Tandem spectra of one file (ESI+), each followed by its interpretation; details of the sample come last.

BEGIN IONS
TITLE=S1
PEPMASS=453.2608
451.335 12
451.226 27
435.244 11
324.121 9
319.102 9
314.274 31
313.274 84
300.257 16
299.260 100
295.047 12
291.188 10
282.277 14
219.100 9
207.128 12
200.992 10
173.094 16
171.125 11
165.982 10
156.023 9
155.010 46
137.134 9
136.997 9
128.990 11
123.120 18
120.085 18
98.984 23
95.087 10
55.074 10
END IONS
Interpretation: A weak lead: LPG 15:0, C21H43O9P, [M+H-H2O]+. tR 6.5 min.
Peak formulas, by exact mass: 313.274 C19H37O3+; 299.260 C18H35O3+; 219.100 C13H15O3+; 173.094 C12H13O+; 155.010 C3H8O5P+; 137.134 C10H17+; 98.984 H4O4P+; 95.087 C7H11+

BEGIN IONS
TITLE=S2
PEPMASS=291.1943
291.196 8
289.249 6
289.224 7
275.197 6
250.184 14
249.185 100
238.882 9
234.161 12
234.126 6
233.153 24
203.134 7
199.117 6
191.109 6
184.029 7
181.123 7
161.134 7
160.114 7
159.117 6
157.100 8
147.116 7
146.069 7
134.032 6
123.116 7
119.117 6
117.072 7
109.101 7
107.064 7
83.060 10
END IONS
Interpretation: Tentative composition C18H27O3+. tR 6.5 min.
Peak formulas, by exact mass: 291.196 C18H27O3+ (precursor); 249.185 C16H25O2+; 233.153 C15H21O2+; 191.109 C12H15O2+; 181.123 C11H17O2+; 161.134 C12H17+; 159.117 C12H15+; 157.100 C12H13+; 147.116 C11H15+; 123.116 C9H15+; 117.072 C9H9+; 109.101 C8H13+

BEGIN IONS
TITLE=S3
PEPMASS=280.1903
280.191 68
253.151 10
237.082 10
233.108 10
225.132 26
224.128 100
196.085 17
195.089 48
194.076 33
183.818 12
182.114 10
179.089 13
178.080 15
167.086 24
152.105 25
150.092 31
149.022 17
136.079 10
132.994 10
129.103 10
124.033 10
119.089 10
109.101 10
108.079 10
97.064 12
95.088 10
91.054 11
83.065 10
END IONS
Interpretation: Likely formula C16H25NO3 ([M+H]+, ion C16H26NO3+). tR 6.7 min.
Peak formulas, by exact mass: 280.191 C16H26NO3+ (precursor); 224.128 C12H18NO3+; 167.086 C13H11+; 152.105 C9H14NO+; 150.092 C9H12NO+; 149.022 C8H5O3+; 109.101 C8H13+; 108.079 C7H10N+; 97.064 C6H9O+; 91.054 C7H7+

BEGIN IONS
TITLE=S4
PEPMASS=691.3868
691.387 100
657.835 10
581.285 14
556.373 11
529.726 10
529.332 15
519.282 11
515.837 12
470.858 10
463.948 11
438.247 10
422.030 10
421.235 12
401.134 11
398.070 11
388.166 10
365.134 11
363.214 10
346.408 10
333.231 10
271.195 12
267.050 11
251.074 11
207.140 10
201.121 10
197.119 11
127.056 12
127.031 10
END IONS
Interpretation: Tentative composition C32H60NaO14+. Another ion of the same compound would help confirm this. tR 6.9 min.

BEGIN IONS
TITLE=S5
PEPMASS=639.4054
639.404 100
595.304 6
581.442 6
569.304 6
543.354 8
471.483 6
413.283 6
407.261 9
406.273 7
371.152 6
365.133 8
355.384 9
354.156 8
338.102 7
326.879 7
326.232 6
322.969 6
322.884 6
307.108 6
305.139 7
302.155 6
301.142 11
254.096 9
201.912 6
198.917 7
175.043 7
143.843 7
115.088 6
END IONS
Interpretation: Tentative composition C33H60NaO10+. Another ion of the same compound would help confirm this. tR 7.2 min.

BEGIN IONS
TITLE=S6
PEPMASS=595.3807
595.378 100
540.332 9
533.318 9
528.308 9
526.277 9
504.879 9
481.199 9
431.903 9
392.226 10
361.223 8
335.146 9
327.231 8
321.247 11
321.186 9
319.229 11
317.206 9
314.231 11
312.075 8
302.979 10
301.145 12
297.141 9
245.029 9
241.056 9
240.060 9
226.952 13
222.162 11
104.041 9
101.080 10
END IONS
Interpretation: Tentative composition C31H56NaO9+. Another ion of the same compound would help confirm this. tR 7.2 min.

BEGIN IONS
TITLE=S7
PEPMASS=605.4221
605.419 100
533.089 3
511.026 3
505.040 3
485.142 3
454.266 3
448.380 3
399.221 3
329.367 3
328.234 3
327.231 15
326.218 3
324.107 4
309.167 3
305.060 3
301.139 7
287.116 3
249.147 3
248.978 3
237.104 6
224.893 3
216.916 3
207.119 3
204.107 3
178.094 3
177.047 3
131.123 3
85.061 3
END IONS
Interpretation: Tentative composition C30H62NaO10+. Another ion of the same compound would help confirm this. tR 7.3 min.

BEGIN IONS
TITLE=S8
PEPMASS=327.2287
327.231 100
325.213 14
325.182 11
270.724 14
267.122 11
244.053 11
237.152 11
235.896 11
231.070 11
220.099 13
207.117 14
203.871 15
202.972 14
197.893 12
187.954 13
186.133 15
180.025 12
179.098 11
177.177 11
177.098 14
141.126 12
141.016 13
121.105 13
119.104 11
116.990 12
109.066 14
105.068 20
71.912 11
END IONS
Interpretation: Tentative composition C20H32NaO2+. Another ion of the same compound would help confirm this. Some main peaks are unassigned, so the spectrum may be mixed. tR 7.5 min.

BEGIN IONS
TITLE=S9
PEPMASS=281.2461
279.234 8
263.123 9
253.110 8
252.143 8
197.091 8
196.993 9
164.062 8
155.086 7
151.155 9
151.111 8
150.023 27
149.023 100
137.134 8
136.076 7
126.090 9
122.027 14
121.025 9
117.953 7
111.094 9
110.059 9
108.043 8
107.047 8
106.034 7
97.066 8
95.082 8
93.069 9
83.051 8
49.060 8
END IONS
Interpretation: Tentative composition C18H33O2+. This scan alone may not settle the call. Some main peaks are unassigned, so the spectrum may be mixed. tR 7.5 min.

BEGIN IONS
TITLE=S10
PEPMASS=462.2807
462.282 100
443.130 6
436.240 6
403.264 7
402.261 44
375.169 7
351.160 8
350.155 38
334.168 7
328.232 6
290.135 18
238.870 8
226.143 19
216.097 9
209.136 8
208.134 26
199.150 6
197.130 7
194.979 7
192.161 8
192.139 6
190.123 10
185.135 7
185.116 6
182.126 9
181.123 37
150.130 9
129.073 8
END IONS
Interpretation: Losses from the precursor: C2H4O2 to 402.261. Small ions: 150.130 C10H16N+. tR 7.6 min.

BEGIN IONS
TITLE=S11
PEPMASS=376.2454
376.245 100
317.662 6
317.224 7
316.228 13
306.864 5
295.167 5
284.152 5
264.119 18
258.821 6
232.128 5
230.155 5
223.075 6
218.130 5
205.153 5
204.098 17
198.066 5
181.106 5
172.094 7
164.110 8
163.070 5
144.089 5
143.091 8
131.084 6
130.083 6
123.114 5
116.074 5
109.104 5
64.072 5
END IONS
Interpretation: Tentative composition C22H34NO4+. This scan alone may not settle the call. tR 7.7 min.

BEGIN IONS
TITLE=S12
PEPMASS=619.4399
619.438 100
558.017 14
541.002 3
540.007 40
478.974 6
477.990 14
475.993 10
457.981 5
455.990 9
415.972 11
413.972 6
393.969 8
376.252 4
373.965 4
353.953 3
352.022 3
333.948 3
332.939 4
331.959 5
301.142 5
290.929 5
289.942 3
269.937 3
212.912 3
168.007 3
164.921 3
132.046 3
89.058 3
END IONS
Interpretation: Tentative composition C31H64NaO10+. Another ion of the same compound would help confirm this. tR 7.7 min.

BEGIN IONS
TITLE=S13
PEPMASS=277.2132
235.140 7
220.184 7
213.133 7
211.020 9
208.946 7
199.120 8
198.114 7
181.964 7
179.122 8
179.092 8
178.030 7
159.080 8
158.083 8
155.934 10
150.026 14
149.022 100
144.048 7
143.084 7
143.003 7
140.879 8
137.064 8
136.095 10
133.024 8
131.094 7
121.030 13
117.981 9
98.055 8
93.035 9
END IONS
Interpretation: Tentative composition C18H29O2+. This scan alone may not settle the call. Some main peaks are unassigned, so the spectrum may be mixed. tR 7.9 min.

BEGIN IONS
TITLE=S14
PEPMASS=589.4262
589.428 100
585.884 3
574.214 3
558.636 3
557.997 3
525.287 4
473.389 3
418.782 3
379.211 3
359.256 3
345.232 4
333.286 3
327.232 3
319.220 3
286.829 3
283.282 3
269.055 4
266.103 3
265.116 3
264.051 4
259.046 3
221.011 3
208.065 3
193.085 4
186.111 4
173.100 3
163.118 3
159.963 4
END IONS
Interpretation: Tentative composition C30H62NaO9+. Another ion of the same compound would help confirm this. tR 8.1 min.

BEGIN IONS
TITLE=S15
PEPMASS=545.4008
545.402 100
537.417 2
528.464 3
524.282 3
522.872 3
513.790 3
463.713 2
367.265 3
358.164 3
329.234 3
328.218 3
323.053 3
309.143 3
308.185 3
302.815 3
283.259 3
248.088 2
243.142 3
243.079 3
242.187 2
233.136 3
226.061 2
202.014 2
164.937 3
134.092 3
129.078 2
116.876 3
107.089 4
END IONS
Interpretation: Tentative composition C28H58NaO8+. Another ion of the same compound would help confirm this. tR 8.1 min.

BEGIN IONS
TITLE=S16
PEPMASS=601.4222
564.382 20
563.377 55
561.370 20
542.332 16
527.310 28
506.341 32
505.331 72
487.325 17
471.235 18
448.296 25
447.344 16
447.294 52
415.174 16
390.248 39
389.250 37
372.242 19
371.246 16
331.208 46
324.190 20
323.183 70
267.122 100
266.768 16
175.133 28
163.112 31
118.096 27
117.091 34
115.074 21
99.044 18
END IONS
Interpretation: Small ions: 118.096 C4H12N3O+. tR 8.3 min.

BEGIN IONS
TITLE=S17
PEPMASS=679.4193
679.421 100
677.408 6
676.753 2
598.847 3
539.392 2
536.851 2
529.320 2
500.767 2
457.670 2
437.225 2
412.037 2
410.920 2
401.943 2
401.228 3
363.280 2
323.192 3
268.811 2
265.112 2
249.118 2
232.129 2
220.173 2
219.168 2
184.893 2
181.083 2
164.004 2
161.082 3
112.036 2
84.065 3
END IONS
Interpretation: The ion is C39H60NaO8+. Another ion of the same compound would help confirm this. tR 8.3 min.

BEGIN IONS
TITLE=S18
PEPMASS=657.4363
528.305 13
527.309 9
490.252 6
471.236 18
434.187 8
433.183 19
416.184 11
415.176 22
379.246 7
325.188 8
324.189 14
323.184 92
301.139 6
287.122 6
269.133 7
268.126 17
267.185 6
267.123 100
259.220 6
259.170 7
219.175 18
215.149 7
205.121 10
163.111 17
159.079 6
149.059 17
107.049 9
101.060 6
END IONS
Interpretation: [M+H]+ of C39H60O8; best candidate, uncertain: CC(C)(C)c1cc(CCC(=O)OCC(CO)(CO)COC(=O)CCc2cc(C(C)(C)C)c(O)c(C(C)(C)C)c2)cc(C(C)(C)C)c1O. tR 8.3 min.
Possible structures for C39H60O8 [M+H]+ (probability): CC(C)(C)c1cc(CCC(=O)OCC(CO)(CO)COC(=O)CCc2cc(C(C)(C)C)c(O)c(C(C)(C)C)c2)cc(C(C)(C)C)c1O: 0.62; CC(C)(C)c1cc(CCC(=O)OCC(C)(COC(=O)CCc2cc(C(C)(C)C)c(O)c(C(C)(C)C)c2)C(O)O)cc(C(C)(C)C)c1O: 0.07; something else: 0.31
Peak formulas, by exact mass: 471.236 C27H35O7+; 433.183 C23H29O8+; 415.176 C23H27O7+; 379.246 C22H35O5+; 323.184 C18H27O5+; 269.133 C21H17+; 267.123 C14H19O5+; 259.170 C17H23O2+; 219.175 C15H23O+; 205.121 C13H17O2+; 163.111 C11H15O+; 159.079 C11H11O+; 149.059 C9H9O2+; 107.049 C7H7O+; 101.060 C5H9O2+

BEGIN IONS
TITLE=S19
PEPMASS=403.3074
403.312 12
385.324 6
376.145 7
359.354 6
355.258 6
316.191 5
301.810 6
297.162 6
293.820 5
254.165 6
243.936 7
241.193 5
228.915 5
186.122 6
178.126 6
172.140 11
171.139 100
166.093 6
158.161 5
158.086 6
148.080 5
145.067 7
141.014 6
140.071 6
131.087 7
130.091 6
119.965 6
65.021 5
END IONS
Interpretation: Tentative composition C22H43O6+. This spectrum alone may not be enough to confirm it. tR 8.4 min.
Possible structures for C22H42O6 [M+H]+ (probability): Triethylene glycol bis(2-ethylhexanoate), CCCCC(CC)C(=O)OCCOCCOCCOC(=O)C(CC)CCCC: 0.22; something else: 0.78
Peak formulas, by exact mass: 171.139 C10H19O2+; 131.087 C10H11+

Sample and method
Source given for the study: environmental samples
Acquired on: maXis
Preparation in this study: C18 reversed-phase UHPLC on a Bruker maXis Impact, positive polarity LC-MS/MS.
Setting: cave
Material: bacterial isolate
Project: Cave Bacteria Metabolic Profiling
Accession: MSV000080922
